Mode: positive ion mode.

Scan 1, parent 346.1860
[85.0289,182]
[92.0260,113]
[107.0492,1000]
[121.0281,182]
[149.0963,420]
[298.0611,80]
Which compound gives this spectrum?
[M+NH4]+ of C16H24O7; a weak lead is Rhododendrin, CC(CCc1ccc(O)cc1)OC1OC(CO)C(O)C(O)C1O or something close to it. Likely class: Fatty Acyls.
Peak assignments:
- 149.0963: C10H13O+ loss of C6H15NO6
- 121.0281: C7H5O2+
- 107.0492: C7H7O+
- 92.0260: C6H4O+•
- 85.0289: C4H5O2+
Candidates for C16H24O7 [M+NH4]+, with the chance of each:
- Rhododendrin, CC(CCc1ccc(O)cc1)OC1OC(CO)C(O)C(O)C1O: 66%
- CC(O)CCc1ccc(OC2OC(CO)C(O)C(O)C2O)cc1: 6%
- something else: 28%

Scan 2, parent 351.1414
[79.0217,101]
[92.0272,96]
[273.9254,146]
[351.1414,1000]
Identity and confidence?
Composition C16H24NaO7+; not identified further. This ion alone may not settle the call.

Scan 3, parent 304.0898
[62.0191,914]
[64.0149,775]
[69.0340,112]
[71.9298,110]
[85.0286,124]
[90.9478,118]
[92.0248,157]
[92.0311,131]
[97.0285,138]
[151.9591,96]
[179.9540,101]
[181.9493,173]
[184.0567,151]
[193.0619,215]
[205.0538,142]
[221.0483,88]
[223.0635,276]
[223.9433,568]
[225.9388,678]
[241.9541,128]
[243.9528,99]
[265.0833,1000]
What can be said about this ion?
Small ions: 97.0285 C5H5O2+, 92.0248 C4H2N3+, 85.0286 C4H5O2+, 69.0340 C4H5O+. No formula scored well. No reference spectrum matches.

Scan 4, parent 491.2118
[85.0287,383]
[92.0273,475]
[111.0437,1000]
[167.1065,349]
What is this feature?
Ion formula probably C22H35O12+.
Peak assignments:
- 167.1065: C10H15O2+
- 111.0437: C6H7O2+
- 85.0287: C4H5O2+

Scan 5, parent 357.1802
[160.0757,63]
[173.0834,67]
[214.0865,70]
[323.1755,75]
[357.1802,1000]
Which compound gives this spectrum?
Ion formula probably C20H25N2O4+.
Peak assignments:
- 357.1802: precursor
- 214.0865: C13H12NO2+ loss of C7H13NO2
- 173.0834: C11H11NO+•
- 160.0757: C10H10NO+ loss of C10H15NO3
Candidates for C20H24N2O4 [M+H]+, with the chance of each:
- C=CC(=O)N1CCCc2cc(C(=O)N3CCCC(C(=O)OC)C3)ccc21: 14%
- something else: 86%

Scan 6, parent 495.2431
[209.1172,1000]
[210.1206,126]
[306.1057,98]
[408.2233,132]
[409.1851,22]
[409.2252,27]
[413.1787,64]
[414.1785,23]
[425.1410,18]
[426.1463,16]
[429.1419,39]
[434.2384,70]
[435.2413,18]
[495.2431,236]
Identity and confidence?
Composition C22H39O12+; not identified further. This scan alone may not settle the call.
Peak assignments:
- 495.2431: precursor
- 209.1172: C12H17O3+

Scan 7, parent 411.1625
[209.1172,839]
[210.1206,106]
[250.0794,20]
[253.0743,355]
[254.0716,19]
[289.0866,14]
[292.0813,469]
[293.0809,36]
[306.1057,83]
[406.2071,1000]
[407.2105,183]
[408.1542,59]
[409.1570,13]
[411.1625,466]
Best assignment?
Composition C18H28NaO9+; not identified further. This scan alone may not settle the call.

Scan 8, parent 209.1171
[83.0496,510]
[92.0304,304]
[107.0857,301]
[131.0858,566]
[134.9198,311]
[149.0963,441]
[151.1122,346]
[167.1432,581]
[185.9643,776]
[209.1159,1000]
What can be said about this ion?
Ion formula probably C12H17O3+.
Peak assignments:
- 209.1159: precursor
- 151.1122: C10H15O+ loss of C2H2O2
- 149.0963: C10H13O+ loss of C2H4O2
- 131.0858: C10H11+ loss of C2H6O3
- 107.0857: C8H11+ loss of C4H6O3
- 83.0496: C5H7O+ loss of C7H10O2
Candidates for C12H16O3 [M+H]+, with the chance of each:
- CC(=O)OC1CC2C3OC4CCC(C42)C13: 14%
- CC(=O)OC1CC(O)C2C3C=CC(C3)C12: 9%
- COC(=O)C1(CC2CO2)CC2C=CC1C2: 5%
- something else: 72%

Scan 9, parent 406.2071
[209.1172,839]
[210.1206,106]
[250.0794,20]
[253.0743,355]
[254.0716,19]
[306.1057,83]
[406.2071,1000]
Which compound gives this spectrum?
Ion C18H32NO9+, likely [M+NH4]+ of C18H28O9; structure open. This scan alone may not settle the call.
Peak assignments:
- 406.2071: precursor
- 209.1172: C12H17O3+ loss of C6H15NO6
Candidates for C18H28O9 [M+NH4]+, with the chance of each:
- CC=CC(CC1C(=O)CCC1CC(=O)O)OC1OC(CO)C(O)C(O)C1O: 12%
- beta-Glucopyranosyl-11-hydroxyjasmonic acid, CC(C=CCC1C(=O)CCC1CC(=O)O)OC1OC(CO)C(O)C(O)C1O: 12%
- O=C(O)CC1CCC(=O)C1CCC=CCOC1OC(CO)C(O)C(O)C1O: 8%
- O=C(O)CC1CCC(=O)C1CC=CCCOC1C(CO)OC(O)C(O)C1O: 5%
- something else: 63%

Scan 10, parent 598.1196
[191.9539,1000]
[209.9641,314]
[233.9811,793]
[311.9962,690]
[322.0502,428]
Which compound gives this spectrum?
Likely inorganic or metal-containing ion.

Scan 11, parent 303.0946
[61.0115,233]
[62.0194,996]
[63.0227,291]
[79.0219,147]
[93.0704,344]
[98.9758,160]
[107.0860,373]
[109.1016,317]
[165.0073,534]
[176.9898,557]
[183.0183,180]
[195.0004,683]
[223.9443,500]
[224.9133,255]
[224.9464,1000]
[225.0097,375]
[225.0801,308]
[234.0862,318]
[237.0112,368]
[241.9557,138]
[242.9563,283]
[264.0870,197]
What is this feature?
Small ions: 109.1016 C8H13+, 107.0860 C8H11+. No formula scored well. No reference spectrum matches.

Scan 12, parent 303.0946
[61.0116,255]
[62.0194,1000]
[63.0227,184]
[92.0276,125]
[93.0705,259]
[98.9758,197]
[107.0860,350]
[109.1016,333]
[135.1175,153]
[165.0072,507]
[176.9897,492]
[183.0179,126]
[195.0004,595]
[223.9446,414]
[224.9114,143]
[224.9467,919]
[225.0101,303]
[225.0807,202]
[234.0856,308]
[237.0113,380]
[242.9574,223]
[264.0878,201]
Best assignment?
Small ions: 109.1016 C8H13+, 107.0860 C8H11+. No formula scored well. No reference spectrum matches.

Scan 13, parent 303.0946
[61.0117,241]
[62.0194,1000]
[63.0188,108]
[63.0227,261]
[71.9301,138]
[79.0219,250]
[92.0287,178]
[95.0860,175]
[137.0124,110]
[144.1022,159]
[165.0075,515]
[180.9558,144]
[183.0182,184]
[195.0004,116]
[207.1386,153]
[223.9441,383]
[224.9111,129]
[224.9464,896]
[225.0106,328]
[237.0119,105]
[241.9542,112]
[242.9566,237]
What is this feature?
Small ions: 144.1022 C7H14NO2+, 95.0860 C7H11+. No formula scored well. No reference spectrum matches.

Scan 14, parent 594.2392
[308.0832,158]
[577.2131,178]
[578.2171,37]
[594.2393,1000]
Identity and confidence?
Ion formula probably C25H33N9NaO7+.
Peak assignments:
- 594.2393: precursor
- 577.2131: C25H30N8NaO7+ loss of NH3

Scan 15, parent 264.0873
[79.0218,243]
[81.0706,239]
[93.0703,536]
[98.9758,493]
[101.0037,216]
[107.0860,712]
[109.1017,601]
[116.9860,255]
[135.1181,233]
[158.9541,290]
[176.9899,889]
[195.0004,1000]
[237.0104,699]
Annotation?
Small ions: 107.0860 C8H11+, 93.0703 C7H9+. No formula scored well. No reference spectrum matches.
